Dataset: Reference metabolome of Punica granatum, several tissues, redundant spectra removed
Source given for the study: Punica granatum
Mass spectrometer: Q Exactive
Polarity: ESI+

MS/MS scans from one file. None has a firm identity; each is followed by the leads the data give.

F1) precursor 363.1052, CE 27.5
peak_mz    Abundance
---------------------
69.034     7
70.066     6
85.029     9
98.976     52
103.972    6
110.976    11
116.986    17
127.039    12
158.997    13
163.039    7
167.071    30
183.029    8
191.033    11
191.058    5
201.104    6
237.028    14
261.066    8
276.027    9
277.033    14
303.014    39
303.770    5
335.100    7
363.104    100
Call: Fragments with one fitting formula: 167.071 C9H11O3+, 85.029 C4H5O2+.

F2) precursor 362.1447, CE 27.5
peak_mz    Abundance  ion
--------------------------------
69.034     6          C4H5O+
81.034     4          C5H5O+
82.066     12         C5H8N+
84.082     5          C5H10N+
85.029     16         C4H5O2+
97.029     5          C5H5O2+
98.976     5
110.060    4          C6H8NO+
124.076    4
126.092    27         C7H12NO+
127.039    4          C6H7O3+
136.076    9          C8H10NO+
154.086    88         C8H12NO2+
164.070    7          C9H10NO2+
182.081    63         C9H12NO3+
200.092    100        C9H14NO4+
200.129    3
Call: C15H24NO9+; most likely C15H23NO9 as [M+H]+. No structure assigned.

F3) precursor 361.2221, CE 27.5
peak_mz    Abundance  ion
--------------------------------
55.055     22         C4H7+
67.055     22         C5H7+
69.034     27         C4H5O+
69.071     45         C5H9+
71.050     15         C4H7O+
79.055     23         C6H7+
81.071     64         C6H9+
83.086     27         C6H11+
85.029     79         C4H5O2+
85.066     17         C5H9O+
93.070     18         C7H9+
95.086     31         C7H11+
97.029     23         C5H5O2+
107.050    15         C7H7O+
107.086    25         C8H11+
121.101    18         C9H13+
137.060    15         C8H9O2+
142.087    27
161.047    17
163.148    45         C12H19+
167.071    26         C9H11O3+
181.086    29         C10H13O3+
181.159    18         C12H21O+
188.034    71
189.091    25         C12H13O2+
199.169    100        C12H23O2+
206.045    16
329.113    48
Call: C18H33O7+; most likely C18H32O7 as [M+H]+. No structure assigned.
